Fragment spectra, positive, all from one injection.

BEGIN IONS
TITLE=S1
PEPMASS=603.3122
70.0648 29 C4H8N+
72.0803 4 C4H10N+
126.0548 5 C6H8NO2+
130.0495 5 C5H8NO3+
136.0754 19 C8H10NO+
147.0762 29 C5H11N2O3+
169.1331 21 C9H17N2O+
197.1284 24 C10H17N2O2+
210.0798 6
227.1027 9
233.1284 14 C13H17N2O2+
244.1292 100 C10H18N3O4+
245.1325 10
261.1229 7 C14H17N2O3+
360.1932 4
407.1955 4 C24H27N2O4+
603.3122 97 C29H43N6O8+ (precursor)
END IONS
Likely CC(C)C(N)C(=O)N1CCCC1C(=O)NC(Cc1ccc(O)cc1)C(=O)N1CCCC1C(=O)NC(CCC(N)=O)C(=O)O or a close isomer (C29H42N6O8, [M+H]+). Likely class: Polypeptides. (p = 0.79). RT = 80 s.
Possible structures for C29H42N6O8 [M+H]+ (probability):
- CC(C)C(N)C(=O)N1CCCC1C(=O)NC(Cc1ccc(O)cc1)C(=O)N1CCCC1C(=O)NC(CCC(N)=O)C(=O)O, p=79%
- not listed, p=21%

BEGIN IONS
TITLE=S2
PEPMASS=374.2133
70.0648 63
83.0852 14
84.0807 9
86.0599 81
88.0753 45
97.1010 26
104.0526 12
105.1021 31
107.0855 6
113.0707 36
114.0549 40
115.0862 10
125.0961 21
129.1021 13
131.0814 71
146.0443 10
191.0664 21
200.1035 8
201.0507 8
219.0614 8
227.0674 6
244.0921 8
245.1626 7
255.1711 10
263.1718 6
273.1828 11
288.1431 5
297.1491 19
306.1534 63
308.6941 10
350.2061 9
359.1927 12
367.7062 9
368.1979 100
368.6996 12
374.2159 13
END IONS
Small ions: 131.0814 C5H11N2O2+, 129.1021 C6H13N2O+, 125.0961 C8H13O+, 115.0862 C5H11N2O+, 114.0549 C5H8NO2+, 113.0707 C5H9N2O+, 107.0855 C8H11+, 105.1021 C4H13N2O+, 97.1010 C7H13+, 88.0753 C4H10NO+, 86.0599 C4H8NO+, 84.0807 C5H10N+, 83.0852 C6H11+, 70.0648 C4H8N+. Commonly read as 70.0648 (proline immonium), though other structures fit. RT = 147 s

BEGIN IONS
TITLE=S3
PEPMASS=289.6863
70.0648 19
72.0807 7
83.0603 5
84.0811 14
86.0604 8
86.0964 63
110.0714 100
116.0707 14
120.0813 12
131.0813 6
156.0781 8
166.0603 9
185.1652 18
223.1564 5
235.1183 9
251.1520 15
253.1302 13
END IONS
Small ions: 86.0964 C5H12N+, 86.0604 C4H8NO+, 84.0811 C5H10N+, 83.0603 C4H7N2+, 72.0807 C4H10N+, 70.0648 C4H8N+. Commonly read as 86.0964 (leucine or isoleucine immonium), 70.0648 (proline immonium), though other structures fit. RT = 173 s

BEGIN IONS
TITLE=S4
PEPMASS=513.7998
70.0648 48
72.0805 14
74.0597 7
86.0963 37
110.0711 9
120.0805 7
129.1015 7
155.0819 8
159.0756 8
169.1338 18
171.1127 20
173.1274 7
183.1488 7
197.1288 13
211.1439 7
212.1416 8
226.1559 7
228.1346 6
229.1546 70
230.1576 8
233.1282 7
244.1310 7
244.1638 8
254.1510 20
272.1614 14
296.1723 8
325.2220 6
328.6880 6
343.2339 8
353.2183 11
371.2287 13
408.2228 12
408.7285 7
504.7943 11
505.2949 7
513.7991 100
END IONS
Small ions: 171.1127 C8H15N2O2+, 169.1338 C9H17N2O+, 159.0756 C6H11N2O3+, 110.0711 C5H8N3+, 86.0963 C5H12N+, 74.0597 C3H8NO+, 72.0805 C4H10N+, 70.0648 C4H8N+. Commonly read as 86.0963 (leucine or isoleucine immonium), 70.0648 (proline immonium), though other structures fit. RT = 213 s

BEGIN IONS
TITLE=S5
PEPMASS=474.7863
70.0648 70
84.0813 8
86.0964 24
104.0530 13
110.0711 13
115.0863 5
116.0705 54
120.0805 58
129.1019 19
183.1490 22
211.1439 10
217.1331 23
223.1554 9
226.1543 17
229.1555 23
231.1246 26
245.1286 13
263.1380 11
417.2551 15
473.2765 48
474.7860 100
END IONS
Small ions: 116.0705 C5H10NO2+, 115.0863 C5H11N2O+, 110.0711 C5H8N3+, 86.0964 C5H12N+, 84.0813 C5H10N+, 70.0648 C4H8N+. Commonly read as 110.0711 (histidine immonium), 86.0964 (leucine or isoleucine immonium), 70.0648 (proline immonium), though other structures fit. RT = 251 s

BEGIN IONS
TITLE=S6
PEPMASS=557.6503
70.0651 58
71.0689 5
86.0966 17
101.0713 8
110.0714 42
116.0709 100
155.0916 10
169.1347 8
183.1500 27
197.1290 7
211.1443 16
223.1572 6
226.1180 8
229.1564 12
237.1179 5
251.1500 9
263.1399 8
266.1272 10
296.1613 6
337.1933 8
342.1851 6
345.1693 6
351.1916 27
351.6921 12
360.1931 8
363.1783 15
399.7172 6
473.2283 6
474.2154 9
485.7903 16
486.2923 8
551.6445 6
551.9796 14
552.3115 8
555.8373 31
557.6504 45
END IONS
Small ions: 116.0709 C5H10NO2+, 101.0713 C4H9N2O+, 86.0966 C5H12N+, 70.0651 C4H8N+. Commonly read as 86.0966 (leucine or isoleucine immonium), 70.0651 (proline immonium), though other structures fit. RT = 300 s

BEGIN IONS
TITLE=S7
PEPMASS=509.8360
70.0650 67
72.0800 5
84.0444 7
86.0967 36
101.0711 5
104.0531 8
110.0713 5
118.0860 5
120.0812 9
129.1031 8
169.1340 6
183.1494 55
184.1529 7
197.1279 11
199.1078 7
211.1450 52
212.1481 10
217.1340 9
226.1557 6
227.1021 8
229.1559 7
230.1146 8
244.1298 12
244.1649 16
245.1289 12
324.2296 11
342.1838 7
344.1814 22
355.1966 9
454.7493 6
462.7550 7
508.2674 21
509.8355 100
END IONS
Small ions: 169.1340 C9H17N2O+, 118.0860 C5H12NO2+, 101.0711 C4H9N2O+, 86.0967 C5H12N+, 84.0444 C4H6NO+, 72.0800 C4H10N+, 70.0650 C4H8N+. Commonly read as 86.0967 (leucine or isoleucine immonium), 70.0650 (proline immonium), though other structures fit. RT = 300 s

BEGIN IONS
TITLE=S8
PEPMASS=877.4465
70.0650 10 C4H8N+
120.0810 10
136.0759 8 C8H10NO+
155.0818 13 C7H11N2O2+
183.1499 13
211.1448 12
212.1470 2
217.1340 6 C13H17N2O+
229.1547 2 C11H21N2O3+
233.1286 16 C13H17N2O2+
234.1323 2
240.1715 4
243.1094 4
244.1302 2 C11H14N7+
245.1286 8 C14H17N2O2+
252.1348 8 C12H18N3O3+
261.1240 21 C14H17N2O3+
262.1264 2
268.1655 8 C13H22N3O3+
316.1871 22
317.1915 3
337.2245 29
338.2269 5
365.2194 22
366.2242 4
373.2096 11 C17H25N8O2+
390.1807 6
399.2035 3
408.1926 4
452.2521 2
470.2617 44
471.2650 10
505.2464 3
617.3312 4
877.4444 100 C44H61N8O11+ (precursor)
END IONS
Likely formula C44H60N8O11 ([M+H]+, ion C44H61N8O11+). (p = 0.73). RT = 302 s

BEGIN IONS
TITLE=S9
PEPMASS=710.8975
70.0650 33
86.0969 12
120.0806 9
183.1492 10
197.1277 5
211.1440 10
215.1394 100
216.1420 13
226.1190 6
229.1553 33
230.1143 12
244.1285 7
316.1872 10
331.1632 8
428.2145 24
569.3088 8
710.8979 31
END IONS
Small ions: 86.0969 C5H12N+, 70.0650 C4H8N+. Commonly read as 70.0650 (proline immonium), though other structures fit. RT = 371 s

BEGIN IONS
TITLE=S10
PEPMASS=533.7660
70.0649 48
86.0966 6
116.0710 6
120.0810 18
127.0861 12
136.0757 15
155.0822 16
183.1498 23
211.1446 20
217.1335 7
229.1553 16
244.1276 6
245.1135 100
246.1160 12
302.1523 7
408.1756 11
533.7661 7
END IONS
Small ions: 136.0757 C8H10NO+, 116.0710 C5H10NO2+, 86.0966 C5H12N+, 70.0649 C4H8N+. Commonly read as 136.0757 (tyrosine immonium), 70.0649 (proline immonium), though other structures fit. RT = 384 s

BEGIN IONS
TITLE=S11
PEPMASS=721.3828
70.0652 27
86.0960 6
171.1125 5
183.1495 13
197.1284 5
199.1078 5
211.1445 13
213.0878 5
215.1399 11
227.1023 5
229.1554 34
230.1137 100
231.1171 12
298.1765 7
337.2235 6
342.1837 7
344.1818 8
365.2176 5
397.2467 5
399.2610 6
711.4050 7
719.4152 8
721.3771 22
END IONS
Small ions: 86.0960 C5H12N+, 70.0652 C4H8N+. Commonly read as 70.0652 (proline immonium), though other structures fit. RT = 397 s

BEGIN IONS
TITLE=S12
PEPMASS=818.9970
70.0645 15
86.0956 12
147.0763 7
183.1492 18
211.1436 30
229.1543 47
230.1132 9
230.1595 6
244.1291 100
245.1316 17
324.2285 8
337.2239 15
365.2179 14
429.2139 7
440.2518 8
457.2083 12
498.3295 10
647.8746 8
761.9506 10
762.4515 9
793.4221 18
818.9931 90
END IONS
Small ions: 147.0763 C5H11N2O3+, 86.0956 C5H12N+, 70.0645 C4H8N+. Commonly read as 70.0645 (proline immonium), though other structures fit. RT = 413 s

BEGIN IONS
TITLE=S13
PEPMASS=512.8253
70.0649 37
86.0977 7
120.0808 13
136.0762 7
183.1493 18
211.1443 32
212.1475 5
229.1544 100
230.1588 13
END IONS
Small ions: 136.0762 C8H10NO+, 70.0649 C4H8N+. Commonly read as 70.0649 (proline immonium), though other structures fit. RT = 446 s

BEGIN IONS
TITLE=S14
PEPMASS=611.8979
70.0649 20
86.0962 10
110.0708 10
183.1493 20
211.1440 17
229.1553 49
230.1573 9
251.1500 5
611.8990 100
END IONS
Small ions: 110.0708 C5H8N3+, 86.0962 C5H12N+, 70.0649 C4H8N+. Commonly read as 110.0708 (histidine immonium), 86.0962 (leucine or isoleucine immonium), 70.0649 (proline immonium), though other structures fit. RT = 456 s

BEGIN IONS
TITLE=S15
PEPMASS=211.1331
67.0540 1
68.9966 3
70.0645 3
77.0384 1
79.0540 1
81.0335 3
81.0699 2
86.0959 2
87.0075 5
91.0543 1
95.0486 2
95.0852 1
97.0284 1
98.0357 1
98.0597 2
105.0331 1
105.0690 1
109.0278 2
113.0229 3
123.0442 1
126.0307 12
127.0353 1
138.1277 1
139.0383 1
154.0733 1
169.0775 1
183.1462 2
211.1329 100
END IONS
Small ions: 138.1277 C9H16N+, 123.0442 C7H7O2+, 113.0229 C5H5O3+, 105.0690 C8H9+, 95.0852 C7H11+, 91.0543 C7H7+, 87.0075 C3H3O3+, 86.0959 C5H12N+, 81.0699 C6H9+, 81.0335 C5H5O+, 79.0540 C6H7+, 77.0384 C6H5+, 67.0540 C5H7+. Commonly read as 86.0959 (leucine or isoleucine immonium), though other structures fit. RT = 536 s

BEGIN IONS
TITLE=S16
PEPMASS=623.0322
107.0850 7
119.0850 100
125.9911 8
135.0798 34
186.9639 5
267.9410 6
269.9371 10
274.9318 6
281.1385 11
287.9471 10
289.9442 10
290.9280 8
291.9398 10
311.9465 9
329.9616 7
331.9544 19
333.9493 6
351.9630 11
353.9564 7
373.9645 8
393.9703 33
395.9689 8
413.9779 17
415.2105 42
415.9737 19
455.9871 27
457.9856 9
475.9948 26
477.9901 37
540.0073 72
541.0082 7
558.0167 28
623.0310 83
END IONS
Small ions: 119.0850 C9H11+, 107.0850 C8H11+. RT = 578 s

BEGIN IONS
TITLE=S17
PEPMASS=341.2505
67.0541 4 C5H7+
79.0539 4 C6H7+
81.0696 37 C6H9+
82.0731 2
83.0853 3 C6H11+
87.0264 3 C4H7S+
91.0544 2 C7H7+
93.0698 4 C7H9+
95.0853 38 C7H11+
96.0890 3
97.1007 2 C7H13+
101.0418 7 C5H9S+
107.0857 3 C8H11+
109.1013 12 C8H13+
119.0857 2 C9H11+
123.1174 5 C9H15+
135.1161 2 C10H15+
137.1324 4 C10H17+
149.1326 2 C11H17+
151.1480 2 C11H19+
293.2469 9 C19H33O2+
341.2505 100 C20H37O2S+ (precursor)
END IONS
Ion formula probably C20H37O2S+. (p = 0.66). RT = 704 s

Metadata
Species: Burkholderia
MS platform: impact
Preparation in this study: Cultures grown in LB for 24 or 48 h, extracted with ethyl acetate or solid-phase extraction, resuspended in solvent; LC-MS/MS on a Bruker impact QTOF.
Run details: strain: Burkholderia multivorans ATCC 17616; time: 24 h; extract: solid-phase extraction; medium: LB
Study: Burkholderia trimethoprim LB
Tags: Burkholderia, Trimethoprim
